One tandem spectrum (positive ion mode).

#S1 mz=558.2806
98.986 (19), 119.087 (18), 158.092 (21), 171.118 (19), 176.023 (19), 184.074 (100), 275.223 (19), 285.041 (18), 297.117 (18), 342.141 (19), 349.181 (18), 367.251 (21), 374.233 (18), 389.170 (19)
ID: Small ions: 158.092 C6H12N3O2+. RT 5.7 min.

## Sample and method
Source: Mus musculus
MS platform: maXis
Genotype: germ free
Extract: ethanol-water (9:1)
Method: extraction ethanol-water (9:1); C18 positive ESI
Health: healthy
Sex: female
Dataset: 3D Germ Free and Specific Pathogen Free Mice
